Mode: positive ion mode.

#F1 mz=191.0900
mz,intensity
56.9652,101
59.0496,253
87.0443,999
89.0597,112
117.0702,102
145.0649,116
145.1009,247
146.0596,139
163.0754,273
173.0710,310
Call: Small ions: 145.1009 C11H13+, 117.0702 C9H9+, 89.0597 C4H9O2+, 87.0443 C4H7O2+, 59.0496 C3H7O+. Observed at 0.5 min.

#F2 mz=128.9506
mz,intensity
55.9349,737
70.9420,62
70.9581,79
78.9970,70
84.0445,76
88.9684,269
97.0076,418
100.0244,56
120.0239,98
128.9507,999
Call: Reads as inorganic or metal-containing ion. Confidence 0.80. Observed at 1.4 min.

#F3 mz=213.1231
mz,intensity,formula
70.0655,999,C4H8N+
84.9599,88,
85.0646,23,
88.0758,45,C4H10NO+
116.0705,287,C5H10NO2+ (C5H7NO lost)
141.0002,87,
153.0546,34,
167.0705,25,
195.0647,34,
213.1243,413,precursor
Call: Likely Pro-Pro, O=C(O)C1CCCN1C(=O)C1CCCN1 or a close isomer (C10H16N2O3, [M+H]+). Class: Carboxylic acids and derivatives. Confidence 0.72. Observed at 1.0 min.
Chance of each structure for C10H16N2O3 [M+H]+: Pro-Pro, O=C(O)C1CCCN1C(=O)C1CCCN1: 72%; not listed: 28%

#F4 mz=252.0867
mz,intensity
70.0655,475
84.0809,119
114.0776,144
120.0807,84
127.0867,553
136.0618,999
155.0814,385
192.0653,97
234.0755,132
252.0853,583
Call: Tentative composition C12H14NO5+. Another ion of the same compound would help confirm this. Observed at 0.4 min.

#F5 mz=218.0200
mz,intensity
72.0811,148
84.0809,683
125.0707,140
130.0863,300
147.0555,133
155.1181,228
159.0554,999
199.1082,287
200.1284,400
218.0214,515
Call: Not annotated. Observed at 0.3 min.

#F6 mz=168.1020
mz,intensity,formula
56.9653,178,
109.0649,61,C7H9O+ (C2H5NO lost)
116.9662,173,
122.0965,310,C8H12N+ (CH2O2 lost)
123.0804,102,C8H11O+ (CH3NO lost)
126.0552,55,C6H8NO2+ (C3H6 lost)
138.0550,52,C7H8NO2+ (C2H6 lost)
139.9820,65,
150.0914,360,C9H12NO+ (H2O lost)
168.1017,999,precursor
Call: C9H14NO2+; most likely C9H13NO2 as [M+H]+. No structure assigned. Confidence 0.81. Observed at 0.9 min.

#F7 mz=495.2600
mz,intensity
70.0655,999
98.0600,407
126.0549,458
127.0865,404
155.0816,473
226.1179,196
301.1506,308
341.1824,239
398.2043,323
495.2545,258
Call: Small ions: 155.0816 C7H11N2O2+, 127.0865 C6H11N2O+, 126.0549 C6H8NO2+, 98.0600 C5H8NO+, 70.0655 C4H8N+. Possible markers: 70.0655 (proline immonium). Tentative formulas, best first: C27H35N4O5+, score 0.24. Observed at 0.4 min.

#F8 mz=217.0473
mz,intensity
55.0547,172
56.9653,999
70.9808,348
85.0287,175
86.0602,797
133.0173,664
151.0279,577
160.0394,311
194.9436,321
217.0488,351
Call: Small ions: 86.0602 C4H8NO+, 85.0287 C4H5O2+, 55.0547 C4H7+. Observed at 0.6 min.

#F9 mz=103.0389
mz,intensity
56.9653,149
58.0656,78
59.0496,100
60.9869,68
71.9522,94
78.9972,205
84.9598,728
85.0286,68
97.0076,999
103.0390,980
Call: C4H7O3+; most likely C4H6O3 as [M+H]+. No structure assigned. Much of the strong signal is not assigned to this ion. Observed at 0.6 min.

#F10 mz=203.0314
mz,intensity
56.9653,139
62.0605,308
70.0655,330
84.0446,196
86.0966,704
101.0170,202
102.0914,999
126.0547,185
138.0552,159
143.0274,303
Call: Small ions: 126.0547 C6H8NO2+, 84.0446 C4H6NO+, 70.0655 C4H8N+. Possible markers: 84.0446 (glutamate or glutamine fragment), 70.0655 (proline immonium). Observed at 0.4 min.

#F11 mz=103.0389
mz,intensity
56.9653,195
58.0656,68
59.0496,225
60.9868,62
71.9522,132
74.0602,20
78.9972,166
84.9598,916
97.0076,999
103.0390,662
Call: C4H7O3+; most likely C4H6O3 as [M+H]+. No structure assigned. Much of the strong signal is not assigned to this ion. Observed at 1.1 min.

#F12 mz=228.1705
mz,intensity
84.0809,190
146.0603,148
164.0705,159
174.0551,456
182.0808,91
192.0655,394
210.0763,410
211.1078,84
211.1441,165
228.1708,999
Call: Tentative composition C11H22N3O2+. This spectrum alone may not be enough to confirm it. Observed at 0.4 min.

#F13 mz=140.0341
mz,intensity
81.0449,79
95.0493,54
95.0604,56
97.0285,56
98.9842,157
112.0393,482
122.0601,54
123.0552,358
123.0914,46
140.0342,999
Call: C6H6NO3+; most likely C6H5NO3 as [M+H]+. No structure assigned. Observed at 0.4 min.

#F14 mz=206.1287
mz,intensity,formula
58.0655,89,C3H8N+
74.0238,38,
76.0760,460,C3H10NO+
102.0548,130,
124.0390,75,
133.0647,40,C9H9O+ (C2H7N3 lost)
188.0698,45,
188.1275,118,
189.1025,77,C11H13N2O+ (NH3 lost)
206.1285,999,precursor
Call: Tentative composition C11H16N3O+. Confidence 0.57. Observed at 0.5 min.

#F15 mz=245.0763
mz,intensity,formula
70.0654,319,C4H8N+
84.0445,999,C4H6NO+
84.0810,185,C5H10N+
85.0285,211,C4H5O2+
88.0394,256,C3H6NO2+
116.0339,189,C4H6NO3+
134.0448,950,C4H8NO4+
137.0597,532,C8H9O2+
153.0548,135,C8H9O3+ (CH4N2O3 lost)
227.0905,167,
Call: Tentatively PyroGlu-Asp, O=C(O)CC(NC(=O)C1CCC(=O)N1)C(=O)O or a related isomer (C9H12N2O6, [M+H]+). Confidence 0.51. Observed at 0.4 min.
Chance of each structure: PyroGlu-Asp, O=C(O)CC(NC(=O)C1CCC(=O)N1)C(=O)O as [M+H]+: 36%; NC(CCC(=O)O)C(=O)NC(CC(=O)O)C(=O)O as [M+H-H2O]+: 4%; not listed: 60%

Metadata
Sample origin: Homo sapiens
MS platform: Q Exactive
Extract: 80% methanol
Time: 16:00 h
Material: saliva
Data set: SEED - Saliva Dataset
